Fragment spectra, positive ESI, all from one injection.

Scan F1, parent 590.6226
590.6235 (100) <C40H80NO+ (precursor)>; 270.3148 (18) <C18H40N+>; 271.3230 (9); 338.3403 (8) <C22H44NO+>; 587.5468 (6); 85.1037 (5); 366.3853 (5); 268.3004 (4) <C18H38N+>; 408.4199 (4) <C27H54NO+>; 111.0826 (4); 254.2937 (4); 81.0716 (3) <C6H9+>; 97.0662 (3) <C6H9O+>; 394.4196 (3); 436.4477 (3) <C29H58NO+>; 478.4990 (3) <C32H64NO+>; 339.3422 (3); 86.0993 (3); 109.1050 (3); 422.4351 (3) <C28H56NO+>; 83.0872 (2) <C6H11+>; 83.0525 (2); 193.1616 (2); 126.0626 (2); 354.3836 (2); 437.4740 (2) <C30H61O+>; 100.1184 (2); 536.5945 (2); 113.1327 (2) <C8H17+>; 463.6732 (2); 506.2943 (2); 151.1191 (2); 352.3635 (2); 353.3719 (2); 538.5823 (2); 99.1020 (2)
Interpretation: Ion formula probably C40H80NO+. Retention time: 338 s.
Candidates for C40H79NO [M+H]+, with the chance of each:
- 0.39 N-octadecyldocos-13-enamide, CCCCCCCCC=CCCCCCCCCCCCC(=O)NCCCCCCCCCCCCCCCCCC
- 0.61 none of these

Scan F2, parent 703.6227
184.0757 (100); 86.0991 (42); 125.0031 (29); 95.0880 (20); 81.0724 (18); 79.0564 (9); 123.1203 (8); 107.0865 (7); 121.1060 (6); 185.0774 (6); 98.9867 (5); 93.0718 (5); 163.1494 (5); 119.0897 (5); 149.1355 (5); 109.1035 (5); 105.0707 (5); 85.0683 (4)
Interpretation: No annotation. Retention time: 262 s.

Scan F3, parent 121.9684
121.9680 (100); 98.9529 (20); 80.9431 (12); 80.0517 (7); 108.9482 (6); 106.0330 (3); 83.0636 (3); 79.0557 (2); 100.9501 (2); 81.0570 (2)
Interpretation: Reads as inorganic or metal-containing ion. Retention time: 305 s.

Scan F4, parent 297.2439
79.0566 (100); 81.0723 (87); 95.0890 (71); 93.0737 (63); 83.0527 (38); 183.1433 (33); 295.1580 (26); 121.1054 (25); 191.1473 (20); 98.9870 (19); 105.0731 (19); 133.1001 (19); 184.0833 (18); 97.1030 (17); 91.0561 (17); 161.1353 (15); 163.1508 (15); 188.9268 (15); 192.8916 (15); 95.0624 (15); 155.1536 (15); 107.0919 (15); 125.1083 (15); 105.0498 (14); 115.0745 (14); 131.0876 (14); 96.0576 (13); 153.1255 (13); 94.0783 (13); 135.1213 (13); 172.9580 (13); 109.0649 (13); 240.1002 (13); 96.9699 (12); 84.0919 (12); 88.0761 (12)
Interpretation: Ion formula probably C18H33O3+. Some main peaks are unassigned, so the spectrum may be mixed. Retention time: 228 s.

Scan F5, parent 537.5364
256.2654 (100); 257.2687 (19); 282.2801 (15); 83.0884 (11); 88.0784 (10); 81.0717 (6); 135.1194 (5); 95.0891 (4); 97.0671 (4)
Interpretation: Ranked ion formulas (unconfirmed): C34H69N2O2+ 0.30. Retention time: 247 s.

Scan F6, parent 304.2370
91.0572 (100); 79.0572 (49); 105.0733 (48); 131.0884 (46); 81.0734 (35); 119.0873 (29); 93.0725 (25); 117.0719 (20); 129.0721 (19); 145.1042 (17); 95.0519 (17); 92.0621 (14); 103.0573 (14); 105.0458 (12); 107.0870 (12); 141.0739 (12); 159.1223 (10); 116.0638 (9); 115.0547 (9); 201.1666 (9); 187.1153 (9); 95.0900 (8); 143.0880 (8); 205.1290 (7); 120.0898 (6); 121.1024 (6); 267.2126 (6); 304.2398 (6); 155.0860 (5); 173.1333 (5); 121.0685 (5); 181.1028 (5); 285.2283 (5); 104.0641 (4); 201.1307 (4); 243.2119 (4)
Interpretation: Unknown. Retention time: 222 s.

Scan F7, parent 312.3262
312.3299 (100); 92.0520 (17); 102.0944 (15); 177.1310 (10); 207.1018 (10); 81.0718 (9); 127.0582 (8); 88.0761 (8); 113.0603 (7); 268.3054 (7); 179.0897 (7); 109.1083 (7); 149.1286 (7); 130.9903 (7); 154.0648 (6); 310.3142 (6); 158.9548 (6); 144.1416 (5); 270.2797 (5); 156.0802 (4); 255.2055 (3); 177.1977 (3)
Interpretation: Mass differences fit C3H6 to 270.2797. Retention time: 274 s.

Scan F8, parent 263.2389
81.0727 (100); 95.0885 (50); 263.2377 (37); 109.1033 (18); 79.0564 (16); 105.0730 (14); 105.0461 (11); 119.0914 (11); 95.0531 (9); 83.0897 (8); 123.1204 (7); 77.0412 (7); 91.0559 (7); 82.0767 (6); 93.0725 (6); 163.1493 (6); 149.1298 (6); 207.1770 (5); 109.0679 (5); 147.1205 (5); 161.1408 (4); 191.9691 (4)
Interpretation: Composition C18H31O+; not identified further. Possibly formed in the source. Some main peaks are unassigned, so the spectrum may be mixed. Retention time: 239 s.

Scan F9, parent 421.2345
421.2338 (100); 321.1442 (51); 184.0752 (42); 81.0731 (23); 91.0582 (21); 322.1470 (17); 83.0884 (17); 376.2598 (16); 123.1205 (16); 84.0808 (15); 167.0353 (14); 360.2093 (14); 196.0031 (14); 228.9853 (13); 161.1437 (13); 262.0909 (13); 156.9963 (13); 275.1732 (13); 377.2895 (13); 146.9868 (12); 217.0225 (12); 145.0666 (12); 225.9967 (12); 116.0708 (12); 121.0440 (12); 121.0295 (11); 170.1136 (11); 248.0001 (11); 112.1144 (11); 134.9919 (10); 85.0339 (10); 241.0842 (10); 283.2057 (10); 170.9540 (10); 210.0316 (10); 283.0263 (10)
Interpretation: Mass differences fit C6H10O4 to 275.1732. Retention time: 224 s.

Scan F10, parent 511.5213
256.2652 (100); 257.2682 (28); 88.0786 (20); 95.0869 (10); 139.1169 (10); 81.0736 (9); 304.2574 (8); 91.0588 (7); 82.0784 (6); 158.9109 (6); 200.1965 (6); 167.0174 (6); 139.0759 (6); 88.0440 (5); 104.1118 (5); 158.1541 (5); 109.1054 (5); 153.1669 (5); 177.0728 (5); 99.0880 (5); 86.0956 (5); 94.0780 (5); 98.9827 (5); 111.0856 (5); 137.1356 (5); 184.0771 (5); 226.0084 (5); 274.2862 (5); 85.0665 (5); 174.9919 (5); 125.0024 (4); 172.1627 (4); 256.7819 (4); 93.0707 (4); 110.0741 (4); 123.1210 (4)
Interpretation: Possibly a dimer of the ion at 256.2652. Ranked ion formulas (unconfirmed): C32H67N2O2+ 0.13. Retention time: 246 s.

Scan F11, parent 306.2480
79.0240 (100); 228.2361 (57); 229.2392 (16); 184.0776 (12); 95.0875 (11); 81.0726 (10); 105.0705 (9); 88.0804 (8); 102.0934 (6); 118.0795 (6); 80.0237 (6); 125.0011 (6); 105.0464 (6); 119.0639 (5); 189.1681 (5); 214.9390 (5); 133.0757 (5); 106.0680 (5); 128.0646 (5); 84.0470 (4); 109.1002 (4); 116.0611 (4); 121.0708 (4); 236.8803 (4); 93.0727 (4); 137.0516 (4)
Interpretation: Unassigned. Retention time: 226 s.

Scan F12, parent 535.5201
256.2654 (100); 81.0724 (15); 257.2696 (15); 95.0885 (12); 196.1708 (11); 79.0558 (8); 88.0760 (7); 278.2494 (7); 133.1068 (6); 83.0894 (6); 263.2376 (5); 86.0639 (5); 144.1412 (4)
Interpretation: Ranked ion formulas (unconfirmed): C34H67N2O2+ 0.24. Retention time: 245 s.

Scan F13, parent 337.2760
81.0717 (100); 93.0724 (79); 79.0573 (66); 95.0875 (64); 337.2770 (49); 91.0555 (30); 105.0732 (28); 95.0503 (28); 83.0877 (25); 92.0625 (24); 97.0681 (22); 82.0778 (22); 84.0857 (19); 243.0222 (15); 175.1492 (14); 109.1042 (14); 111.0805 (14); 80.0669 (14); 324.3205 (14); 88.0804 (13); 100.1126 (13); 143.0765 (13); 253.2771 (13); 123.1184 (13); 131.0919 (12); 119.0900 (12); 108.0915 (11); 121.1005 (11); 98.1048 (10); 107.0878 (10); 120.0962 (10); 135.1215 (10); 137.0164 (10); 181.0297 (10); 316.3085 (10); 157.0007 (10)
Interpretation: Ion formula probably C21H37O3+. Some main peaks are unassigned, so the spectrum may be mixed. Retention time: 237 s.

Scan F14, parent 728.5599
184.0761 (100) <C12H10NO+>; 339.2899 (68) <C21H39O3+>; 86.0994 (51); 81.0720 (35); 95.0876 (27); 79.0580 (24); 135.1200 (22); 83.0882 (21); 340.2897 (21); 390.2770 (18); 87.0459 (17) <C4H7O2+>; 121.1059 (15); 97.1039 (14); 125.0059 (14); 99.0823 (14) <C6H11O+>; 294.3141 (13) <C20H40N+>; 308.2940 (13) <C20H38NO+>; 728.5706 (10); 726.1678 (9); 122.1048 (9); 726.5595 (9); 155.0148 (9); 97.0664 (8) <C6H9O+>; 337.2757 (8) <C21H37O3+>; 338.2767 (8); 107.0919 (8); 307.2985 (7) <C21H39O+>; 314.2132 (7); 589.5203 (7) <C38H69O4+>; 93.0704 (7) <C7H9+>; 310.3083 (7) <C20H40NO+>; 83.0492 (6) <C5H7O+>; 137.1337 (6) <C10H17+>; 153.1316 (6); 421.2798 (6); 587.5355 (6)
Interpretation: Ion formula probably C41H79NO7P+. Likely class: Glycerophospholipids. Retention time: 315 s.

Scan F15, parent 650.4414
184.0761 (100) <C12H10NO+>; 86.0990 (26); 125.0027 (20); 185.0776 (5)
Interpretation: A weak lead: PC 25:1;O, C33H65NO9P, [M]+. Retention time: 234 s.

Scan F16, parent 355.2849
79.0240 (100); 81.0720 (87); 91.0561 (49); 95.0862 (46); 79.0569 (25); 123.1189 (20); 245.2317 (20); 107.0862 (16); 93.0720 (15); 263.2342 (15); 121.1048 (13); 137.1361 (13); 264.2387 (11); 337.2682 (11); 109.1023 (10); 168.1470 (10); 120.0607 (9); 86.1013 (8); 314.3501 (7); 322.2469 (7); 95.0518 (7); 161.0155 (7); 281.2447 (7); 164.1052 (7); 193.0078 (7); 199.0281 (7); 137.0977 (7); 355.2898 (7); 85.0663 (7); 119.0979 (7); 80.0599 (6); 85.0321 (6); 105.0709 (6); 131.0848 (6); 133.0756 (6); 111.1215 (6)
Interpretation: Composition C21H39O4+; not identified further. Some main peaks are unassigned, so the spectrum may be mixed. Retention time: 238 s.

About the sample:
Instrument: maXis
Study design: Mice were infected with Leishmania major in the footpad, and infected and uninfected footpad tissue was collected to profile host metabolite changes in cutaneous leishmaniasis. Tissue was extracted with aqueous and organic solvents and analysed by untargeted LC-MS/MS.
Run details: method: aqueous extract; run type: pooled QC
Project: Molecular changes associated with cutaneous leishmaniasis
